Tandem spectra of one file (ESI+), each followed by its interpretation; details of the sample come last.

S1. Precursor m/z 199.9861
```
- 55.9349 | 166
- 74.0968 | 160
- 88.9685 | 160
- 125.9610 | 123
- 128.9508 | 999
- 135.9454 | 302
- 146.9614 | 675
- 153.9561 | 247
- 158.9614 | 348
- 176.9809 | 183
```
Reads as inorganic or metal-containing ion. tR 8.3 min.

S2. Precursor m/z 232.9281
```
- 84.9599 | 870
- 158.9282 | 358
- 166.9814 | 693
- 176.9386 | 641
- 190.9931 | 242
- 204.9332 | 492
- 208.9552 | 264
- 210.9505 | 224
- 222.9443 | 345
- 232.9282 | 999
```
Reads as inorganic or metal-containing ion. tR 8.3 min.

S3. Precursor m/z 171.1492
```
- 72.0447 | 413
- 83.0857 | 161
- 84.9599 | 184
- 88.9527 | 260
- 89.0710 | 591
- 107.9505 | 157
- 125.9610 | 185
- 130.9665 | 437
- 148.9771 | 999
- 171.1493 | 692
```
Ion formula probably C9H19N2O+. Some main peaks are unassigned, so the spectrum may be mixed. tR 8.4 min.

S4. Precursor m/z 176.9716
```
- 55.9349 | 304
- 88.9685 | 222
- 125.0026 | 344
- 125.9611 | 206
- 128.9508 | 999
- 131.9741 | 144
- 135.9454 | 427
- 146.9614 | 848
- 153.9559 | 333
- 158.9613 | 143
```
Reads as inorganic or metal-containing ion. tR 8.4 min.

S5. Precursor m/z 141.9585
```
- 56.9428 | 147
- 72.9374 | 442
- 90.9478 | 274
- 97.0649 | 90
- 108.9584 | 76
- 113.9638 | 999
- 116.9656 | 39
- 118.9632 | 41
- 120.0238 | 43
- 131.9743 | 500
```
Reads as inorganic or metal-containing ion. tR 8.4 min.

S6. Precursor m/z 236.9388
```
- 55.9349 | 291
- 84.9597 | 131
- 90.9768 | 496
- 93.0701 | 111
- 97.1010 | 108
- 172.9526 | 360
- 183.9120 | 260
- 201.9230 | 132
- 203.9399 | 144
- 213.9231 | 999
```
Reads as inorganic or metal-containing ion. tR 8.4 min.

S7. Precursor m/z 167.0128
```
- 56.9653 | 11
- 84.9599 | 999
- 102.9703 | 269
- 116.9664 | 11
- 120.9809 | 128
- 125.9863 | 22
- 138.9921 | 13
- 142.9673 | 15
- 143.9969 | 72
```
Reads as inorganic or metal-containing ion. tR 8.4 min.

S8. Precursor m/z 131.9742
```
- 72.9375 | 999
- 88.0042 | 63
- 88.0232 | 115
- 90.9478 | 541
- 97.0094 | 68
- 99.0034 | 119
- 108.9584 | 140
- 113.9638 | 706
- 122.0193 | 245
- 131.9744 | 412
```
Reads as iron adduct ion (FeC2H6NO2+). tR 8.4 min.

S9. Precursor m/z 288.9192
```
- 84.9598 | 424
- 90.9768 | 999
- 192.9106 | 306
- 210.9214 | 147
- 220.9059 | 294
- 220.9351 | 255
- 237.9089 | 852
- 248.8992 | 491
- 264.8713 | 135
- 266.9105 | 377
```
Reads as inorganic or metal-containing ion. tR 8.4 min.

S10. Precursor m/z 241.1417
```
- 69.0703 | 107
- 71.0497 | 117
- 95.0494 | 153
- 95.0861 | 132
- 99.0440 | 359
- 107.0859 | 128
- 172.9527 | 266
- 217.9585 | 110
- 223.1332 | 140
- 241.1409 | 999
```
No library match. No formula scored well. Low-mass fragments fit 95.0494 C6H7O+, 71.0497 C4H7O+, 69.0703 C5H9+. tR 8.5 min.

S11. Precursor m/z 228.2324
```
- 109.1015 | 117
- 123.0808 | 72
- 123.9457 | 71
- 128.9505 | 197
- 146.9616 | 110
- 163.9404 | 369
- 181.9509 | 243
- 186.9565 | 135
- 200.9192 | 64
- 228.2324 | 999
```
Composition C14H30NO+; not identified further. A better scan would help confirm this. tR 8.5 min.

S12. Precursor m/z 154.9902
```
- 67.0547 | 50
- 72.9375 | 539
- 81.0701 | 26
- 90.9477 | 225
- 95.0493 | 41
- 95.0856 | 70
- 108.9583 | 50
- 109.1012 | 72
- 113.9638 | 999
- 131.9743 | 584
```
Reads as inorganic or metal-containing ion. tR 8.5 min.

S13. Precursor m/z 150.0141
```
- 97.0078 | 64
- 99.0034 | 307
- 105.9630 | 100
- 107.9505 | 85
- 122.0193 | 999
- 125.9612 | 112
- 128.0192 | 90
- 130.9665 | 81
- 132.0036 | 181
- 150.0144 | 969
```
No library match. No formula scored well. Mass differences fit H2O to 132.0036, CO to 122.0193. tR 8.5 min.

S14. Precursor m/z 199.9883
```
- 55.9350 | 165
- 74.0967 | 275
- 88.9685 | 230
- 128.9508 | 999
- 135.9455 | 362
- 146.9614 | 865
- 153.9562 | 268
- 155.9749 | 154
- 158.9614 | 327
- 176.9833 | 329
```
Reads as inorganic or metal-containing ion. tR 8.5 min.

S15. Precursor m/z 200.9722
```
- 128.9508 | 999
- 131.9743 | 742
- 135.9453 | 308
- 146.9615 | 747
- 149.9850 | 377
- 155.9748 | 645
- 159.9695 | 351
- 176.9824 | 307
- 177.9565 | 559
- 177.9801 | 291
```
Reads as iron adduct ion (FeC5H7NO4+). A better scan would help confirm this. tR 8.5 min.

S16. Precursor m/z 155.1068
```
- 51.9405 | 269
- 67.0547 | 671 (C5H7+ loss of C4H8O2)
- 72.9375 | 530
- 81.0702 | 345 (C6H9+ loss of C3H6O2)
- 95.0493 | 455 (C6H7O+ loss of C3H8O)
- 95.0856 | 873 (C7H11+ loss of C2H4O2)
- 109.1013 | 706 (C8H13+ loss of CH2O2)
- 113.9638 | 999
- 131.9743 | 601
- 149.9617 | 371
```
Composition C9H15O2+; not identified further. tR 8.5 min.
Candidates, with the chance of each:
- 5-pentyl-3H-furan-2-one, CCCCCC1=CCC(=O)O1 as [M+H]+ (0.05)
- 4-oxononanoic acid, CCCCCC(=O)CCC(=O)O as [M+H-H2O]+ (0.05)
- other (0.90)

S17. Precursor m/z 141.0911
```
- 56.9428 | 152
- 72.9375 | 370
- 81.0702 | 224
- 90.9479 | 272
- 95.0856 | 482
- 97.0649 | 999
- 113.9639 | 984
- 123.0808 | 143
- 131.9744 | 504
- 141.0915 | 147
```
Composition C8H13O2+; not identified further. Some main peaks are unassigned, so the spectrum may be mixed. tR 8.5 min.

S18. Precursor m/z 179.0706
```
- 55.0184 | 368 (C3H3O+)
- 95.0605 | 257
- 119.0494 | 391 (C8H7O+ loss of C2H4O2)
- 133.0648 | 227 (C9H9O+ loss of CH2O2)
- 133.1014 | 187
- 137.0824 | 999
- 147.0443 | 964 (C9H7O2+ loss of CH4O)
- 155.9748 | 286
- 161.0599 | 663 (C10H9O2+ loss of H2O)
- 179.0698 | 579 (precursor)
```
Composition C10H11O3+; not identified further. tR 8.5 min.

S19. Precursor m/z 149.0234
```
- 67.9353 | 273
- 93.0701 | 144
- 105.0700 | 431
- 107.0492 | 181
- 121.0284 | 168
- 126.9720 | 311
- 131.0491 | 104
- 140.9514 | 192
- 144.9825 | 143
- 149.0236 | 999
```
Composition C8H5O3+; not identified further. A better scan would help confirm this. Some main peaks are unassigned, so the spectrum may be mixed. tR 8.5 min.

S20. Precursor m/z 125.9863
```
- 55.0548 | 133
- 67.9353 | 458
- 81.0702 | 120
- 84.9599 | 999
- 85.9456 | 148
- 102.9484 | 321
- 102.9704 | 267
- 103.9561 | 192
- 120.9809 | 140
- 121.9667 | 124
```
Reads as inorganic or metal-containing ion. tR 8.5 min.

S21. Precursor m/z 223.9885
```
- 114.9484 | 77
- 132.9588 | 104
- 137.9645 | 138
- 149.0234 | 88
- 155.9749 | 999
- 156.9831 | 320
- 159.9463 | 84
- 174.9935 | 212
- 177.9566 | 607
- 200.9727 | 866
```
Reads as inorganic or metal-containing ion. tR 8.5 min.

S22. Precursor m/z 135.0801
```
- 79.0546 | 195 (C6H7+ loss of C3H4O)
- 88.0395 | 639
- 90.0551 | 97
- 91.0544 | 160 (C7H7+ loss of C2H4O)
- 93.0450 | 368
- 93.0701 | 118 (C7H9+ loss of C2H2O)
- 94.0528 | 277
- 105.0701 | 92 (C8H9+ loss of CH2O)
- 107.0857 | 999 (C8H11+ loss of CO)
- 135.0799 | 517
```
Composition C9H11O+; not identified further. A better scan would help confirm this. tR 8.5 min.

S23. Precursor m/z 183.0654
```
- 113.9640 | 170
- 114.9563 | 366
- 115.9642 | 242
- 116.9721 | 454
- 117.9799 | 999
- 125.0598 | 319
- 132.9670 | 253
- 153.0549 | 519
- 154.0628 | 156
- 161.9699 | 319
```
Composition C9H11O4+; not identified further. A better scan would help confirm this. Some main peaks are unassigned, so the spectrum may be mixed. tR 8.5 min.

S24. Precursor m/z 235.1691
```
- 57.0706 | 182 (C4H9+)
- 88.0219 | 49
- 95.0854 | 51 (C7H11+)
- 107.0855 | 64 (C8H11+)
- 115.9225 | 40
- 126.9730 | 36
- 153.8236 | 37
- 179.1068 | 260 (C11H15O2+ loss of C4H8)
- 217.1953 | 40
- 235.1696 | 999 (precursor)
```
Tentatively 3,5-Ditert-butyl-4-hydroxybenzaldehyde, CC(C)(C)c1cc(C=O)cc(C(C)(C)C)c1O or a related isomer (C15H22O2, [M+H]+). tR 8.6 min.
Candidates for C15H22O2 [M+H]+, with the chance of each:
- 3,5-Ditert-butyl-4-hydroxybenzaldehyde, CC(C)(C)c1cc(C=O)cc(C(C)(C)C)c1O (0.41)
- 3,5-Di-tert-butylsalicylaldehyde, CC(C)(C)c1cc(C=O)c(O)c(C(C)(C)C)c1 (0.06)
- other (0.53)

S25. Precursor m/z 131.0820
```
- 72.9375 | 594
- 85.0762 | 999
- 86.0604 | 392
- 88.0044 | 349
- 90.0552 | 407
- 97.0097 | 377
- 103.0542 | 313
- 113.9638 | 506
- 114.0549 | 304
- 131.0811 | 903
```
Ion formula probably C5H11N2O2+. A better scan would help confirm this. tR 8.6 min.

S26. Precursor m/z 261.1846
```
- 57.0705 | 211 (C4H9+)
- 72.9713 | 28
- 205.1225 | 159 (C13H17O2+ loss of C4H8)
- 219.1744 | 39 (C15H23O+ loss of C2H2O)
- 222.8000 | 27
- 261.1849 | 999 (precursor)
```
Ion C17H25O2+, likely [M+H]+ of C17H24O2; structure open. tR 8.6 min.

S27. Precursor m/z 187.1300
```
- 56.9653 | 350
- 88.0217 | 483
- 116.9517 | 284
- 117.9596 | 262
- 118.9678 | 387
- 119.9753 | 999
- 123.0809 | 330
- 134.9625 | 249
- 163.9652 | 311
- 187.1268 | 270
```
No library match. No formula scored well. tR 8.6 min.

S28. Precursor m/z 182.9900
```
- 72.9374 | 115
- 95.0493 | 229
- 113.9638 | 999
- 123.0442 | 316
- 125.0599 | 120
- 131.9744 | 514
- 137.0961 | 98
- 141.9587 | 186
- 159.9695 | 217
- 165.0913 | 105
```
Reads as inorganic or metal-containing ion. A better scan would help confirm this. tR 8.6 min.

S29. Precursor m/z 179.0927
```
- 55.0185 | 109 (C3H3O+)
- 95.0607 | 166 (C5H7N2+ loss of C3H4N2O)
- 105.0699 | 41
- 119.0495 | 175
- 133.0651 | 71
- 137.0824 | 999 (C6H9N4+ loss of C2H2O)
- 147.0443 | 310
- 155.9747 | 97
- 161.0597 | 161
- 179.0937 | 149 (precursor)
```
Ion C8H11N4O+, likely [M+H]+ of C8H10N4O; structure open. A better scan would help confirm this. tR 8.6 min.

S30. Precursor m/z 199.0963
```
- 69.0704 | 257 (C5H9+)
- 74.0967 | 999
- 93.0700 | 243 (C7H9+)
- 95.0491 | 445 (C6H7O+)
- 100.0758 | 381
- 107.0860 | 135 (C8H11+ loss of C2H4O4)
- 135.0804 | 141
- 139.0760 | 218 (C8H11O2+ loss of C2H4O2)
- 140.0471 | 852 (C7H8O3+•)
- 181.0860 | 392 (C10H13O3+ loss of H2O)
```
Ion C10H15O4+, likely [M+H]+ of C10H14O4; structure open. tR 8.6 min.

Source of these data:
Species: Homo sapiens
Mass spectrometer: Q Exactive
Study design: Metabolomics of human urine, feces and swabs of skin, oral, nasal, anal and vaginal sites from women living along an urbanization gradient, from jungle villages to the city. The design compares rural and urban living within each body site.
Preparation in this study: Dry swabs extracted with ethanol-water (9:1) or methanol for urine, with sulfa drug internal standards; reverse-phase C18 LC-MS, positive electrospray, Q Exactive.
Run details: clinical group: healthy; method: C18 positive ESI, Q Exactive; extract: ethanol-water (9:1); material: arm skin
Study: Amerindians UrbanizationGradient
